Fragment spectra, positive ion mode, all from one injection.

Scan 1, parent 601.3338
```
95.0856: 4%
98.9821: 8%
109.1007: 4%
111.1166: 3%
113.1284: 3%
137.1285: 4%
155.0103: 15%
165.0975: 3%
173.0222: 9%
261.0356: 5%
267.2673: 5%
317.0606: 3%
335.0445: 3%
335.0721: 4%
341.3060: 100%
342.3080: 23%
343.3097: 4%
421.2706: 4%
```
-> Fragment formulas: 341.3060 C21H41O3+, 155.0103 C3H8O5P+. Probably LPI 18:0, C27H53O12P, as [M+H]+. RT = 4.1 min

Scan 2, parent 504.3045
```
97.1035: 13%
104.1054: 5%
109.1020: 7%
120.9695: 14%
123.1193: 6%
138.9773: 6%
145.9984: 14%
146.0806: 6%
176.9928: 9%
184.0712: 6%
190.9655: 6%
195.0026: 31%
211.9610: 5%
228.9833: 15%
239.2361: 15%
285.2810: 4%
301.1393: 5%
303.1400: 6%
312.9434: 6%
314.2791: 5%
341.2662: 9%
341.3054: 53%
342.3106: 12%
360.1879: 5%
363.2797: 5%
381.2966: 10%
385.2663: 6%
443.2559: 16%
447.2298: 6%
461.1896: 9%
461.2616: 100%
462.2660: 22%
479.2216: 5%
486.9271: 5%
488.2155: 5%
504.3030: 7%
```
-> Probably LPE 18:0, C23H48NO7P, as [M+Na]+. This scan alone may not settle the call. RT = 4.2 min

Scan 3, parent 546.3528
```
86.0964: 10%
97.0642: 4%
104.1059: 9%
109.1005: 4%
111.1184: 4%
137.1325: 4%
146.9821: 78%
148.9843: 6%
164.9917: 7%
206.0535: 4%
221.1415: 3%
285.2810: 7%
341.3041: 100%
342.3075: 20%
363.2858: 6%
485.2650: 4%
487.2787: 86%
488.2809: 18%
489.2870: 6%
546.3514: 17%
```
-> Neutral losses: C3H9N to 487.2787. Probably LPC 18:0, C26H54NO7P, as [M+Na]+. RT = 4.2 min

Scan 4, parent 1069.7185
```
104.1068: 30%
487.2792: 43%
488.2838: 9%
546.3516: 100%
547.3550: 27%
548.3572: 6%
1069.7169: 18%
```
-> The ion is C52H108N2NaO14P2+. Some main peaks are unassigned, so the spectrum may be mixed. RT = 4.3 min

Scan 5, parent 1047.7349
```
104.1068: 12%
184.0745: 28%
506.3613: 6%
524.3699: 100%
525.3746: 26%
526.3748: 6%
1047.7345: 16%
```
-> Main product ions: 184.0745 C12H10NO+, 104.1068 C5H14NO+. The ion is C52H109N2O14P2+. Some main peaks are unassigned, so the spectrum may be mixed. RT = 4.3 min

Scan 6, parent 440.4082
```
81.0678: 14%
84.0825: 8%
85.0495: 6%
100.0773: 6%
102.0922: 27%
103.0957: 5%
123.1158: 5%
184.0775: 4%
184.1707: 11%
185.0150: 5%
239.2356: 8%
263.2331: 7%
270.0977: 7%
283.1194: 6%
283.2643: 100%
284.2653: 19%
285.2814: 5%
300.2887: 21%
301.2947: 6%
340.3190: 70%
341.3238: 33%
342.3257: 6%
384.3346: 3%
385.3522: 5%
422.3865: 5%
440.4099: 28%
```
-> Tentative composition C27H54NO3+. This scan alone may not settle the call. RT = 4.3 min

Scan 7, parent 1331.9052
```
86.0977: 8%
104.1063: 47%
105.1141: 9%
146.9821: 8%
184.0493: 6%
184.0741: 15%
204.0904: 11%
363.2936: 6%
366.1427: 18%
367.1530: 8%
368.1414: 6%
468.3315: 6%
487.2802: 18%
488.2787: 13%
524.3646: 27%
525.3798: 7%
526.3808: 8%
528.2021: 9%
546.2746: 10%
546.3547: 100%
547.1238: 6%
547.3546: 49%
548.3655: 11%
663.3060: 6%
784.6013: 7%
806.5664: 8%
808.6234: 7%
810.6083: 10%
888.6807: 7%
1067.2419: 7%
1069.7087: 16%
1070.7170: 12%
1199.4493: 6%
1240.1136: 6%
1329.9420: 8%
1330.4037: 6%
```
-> Low-mass fragments fit 105.1141 C3H13N4+, 104.1063 C5H14NO+. RT = 4.4 min

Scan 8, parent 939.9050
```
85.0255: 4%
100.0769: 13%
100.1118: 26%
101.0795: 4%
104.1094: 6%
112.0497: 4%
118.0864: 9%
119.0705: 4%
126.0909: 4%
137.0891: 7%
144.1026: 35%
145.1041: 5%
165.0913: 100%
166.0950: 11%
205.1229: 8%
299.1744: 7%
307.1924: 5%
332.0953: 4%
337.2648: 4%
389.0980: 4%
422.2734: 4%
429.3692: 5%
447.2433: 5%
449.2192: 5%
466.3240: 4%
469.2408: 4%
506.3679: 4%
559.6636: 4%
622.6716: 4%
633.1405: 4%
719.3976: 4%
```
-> Low-mass fragments fit 165.0913 C10H13O2+, 118.0864 C5H12NO2+, 100.1118 C6H14N+. RT = 4.4 min

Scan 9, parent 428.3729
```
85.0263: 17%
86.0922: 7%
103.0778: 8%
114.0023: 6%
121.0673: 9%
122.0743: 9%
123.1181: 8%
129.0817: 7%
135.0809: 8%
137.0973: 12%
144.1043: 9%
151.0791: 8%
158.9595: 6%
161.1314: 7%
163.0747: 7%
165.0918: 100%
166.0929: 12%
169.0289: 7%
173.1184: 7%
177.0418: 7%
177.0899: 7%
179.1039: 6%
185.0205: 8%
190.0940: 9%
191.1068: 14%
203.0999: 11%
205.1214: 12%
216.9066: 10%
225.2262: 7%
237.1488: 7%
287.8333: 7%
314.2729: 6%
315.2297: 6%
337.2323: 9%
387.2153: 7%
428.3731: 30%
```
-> Assigned ions: 205.1214 C13H17O2+, 191.1068 C12H15O2+, 177.0899 C11H13O2+, 163.0747 C10H11O2+, 161.1314 C12H17+, 135.0809 C9H11O+. Tentative composition C25H50NO4+. RT = 4.5 min

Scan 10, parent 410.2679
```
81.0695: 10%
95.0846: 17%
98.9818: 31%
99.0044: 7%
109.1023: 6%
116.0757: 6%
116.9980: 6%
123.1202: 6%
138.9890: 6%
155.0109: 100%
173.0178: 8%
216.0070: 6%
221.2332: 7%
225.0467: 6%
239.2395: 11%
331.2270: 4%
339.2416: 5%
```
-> Main product ions: 155.0109 C3H8O5P+, 95.0846 C7H11+, 81.0695 C6H9+. Tentative composition C19H41NO6P+. Class: Glycerophospholipids. RT = 4.7 min

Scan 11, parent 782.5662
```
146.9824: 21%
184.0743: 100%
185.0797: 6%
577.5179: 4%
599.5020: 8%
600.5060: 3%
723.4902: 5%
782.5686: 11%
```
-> Assigned ions: 723.4902 C39H73NaO8P+, 146.9824 C2H5NaO4P+. The ion is C42H82NNaO8P+. RT = 5.7 min

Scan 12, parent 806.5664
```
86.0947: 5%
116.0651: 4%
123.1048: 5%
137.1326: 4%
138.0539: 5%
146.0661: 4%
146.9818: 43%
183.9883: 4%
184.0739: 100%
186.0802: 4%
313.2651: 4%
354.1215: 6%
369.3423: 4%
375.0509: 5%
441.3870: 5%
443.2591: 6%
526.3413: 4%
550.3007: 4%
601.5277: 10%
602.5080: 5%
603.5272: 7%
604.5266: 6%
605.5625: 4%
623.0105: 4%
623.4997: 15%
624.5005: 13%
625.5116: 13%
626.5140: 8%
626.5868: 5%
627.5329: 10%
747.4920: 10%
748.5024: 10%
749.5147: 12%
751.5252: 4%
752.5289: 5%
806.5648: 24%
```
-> Main product ions: 624.5005 C40H66NO4+, 184.0739 C5H15NO4P+. C46H81NO8P+; most likely C46H80NO8P as [M+H]+. No structure assigned. Class: Glycerophospholipids. RT = 5.7 min

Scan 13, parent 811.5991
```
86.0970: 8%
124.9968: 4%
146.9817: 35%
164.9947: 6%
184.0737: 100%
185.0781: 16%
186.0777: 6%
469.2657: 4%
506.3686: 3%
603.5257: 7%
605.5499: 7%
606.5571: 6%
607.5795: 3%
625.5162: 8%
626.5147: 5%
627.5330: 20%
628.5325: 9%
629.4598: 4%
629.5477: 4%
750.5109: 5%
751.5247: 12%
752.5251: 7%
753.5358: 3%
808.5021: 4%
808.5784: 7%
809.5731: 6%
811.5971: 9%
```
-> Tentatively the lipid PC 38:4 (C46H84NO8P, [M+H]+). What was isolated is the M+1 isotope of that ion. RT = 6.0 min

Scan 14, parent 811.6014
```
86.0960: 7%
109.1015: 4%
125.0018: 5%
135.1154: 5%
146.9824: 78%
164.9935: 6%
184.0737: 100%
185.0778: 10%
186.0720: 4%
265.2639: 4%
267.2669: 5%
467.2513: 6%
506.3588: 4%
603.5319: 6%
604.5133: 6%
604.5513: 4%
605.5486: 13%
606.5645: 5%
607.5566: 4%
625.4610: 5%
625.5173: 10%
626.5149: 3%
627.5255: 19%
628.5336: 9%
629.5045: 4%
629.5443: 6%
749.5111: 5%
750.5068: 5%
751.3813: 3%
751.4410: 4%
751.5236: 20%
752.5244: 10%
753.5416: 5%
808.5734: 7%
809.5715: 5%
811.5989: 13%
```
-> Probably PC 38:4, C46H84NO8P, as [M+H]+. What was isolated is the M+1 isotope of that ion. RT = 6.1 min

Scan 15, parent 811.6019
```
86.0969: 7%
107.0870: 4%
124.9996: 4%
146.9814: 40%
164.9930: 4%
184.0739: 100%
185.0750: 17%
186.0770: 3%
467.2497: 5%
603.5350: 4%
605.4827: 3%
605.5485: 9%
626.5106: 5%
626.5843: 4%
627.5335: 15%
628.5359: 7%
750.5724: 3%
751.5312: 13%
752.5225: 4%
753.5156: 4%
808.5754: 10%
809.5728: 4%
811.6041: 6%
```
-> Probably PC 38:4, C46H84NO8P, as [M+H]+. What was isolated is the M+1 isotope of that ion. RT = 6.1 min

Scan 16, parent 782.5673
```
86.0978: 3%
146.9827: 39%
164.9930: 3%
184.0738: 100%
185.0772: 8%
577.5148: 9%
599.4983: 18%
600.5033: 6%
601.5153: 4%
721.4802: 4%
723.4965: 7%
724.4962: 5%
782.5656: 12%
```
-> The ion is C42H82NNaO8P+. Class: Glycerophospholipids. This scan alone may not settle the call. RT = 6.2 min

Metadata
Organism or sample type: Mus musculus
MS platform: impact
Sample: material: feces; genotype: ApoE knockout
Title: ApoE-Knockout Mice Hypoxia Antibiotics
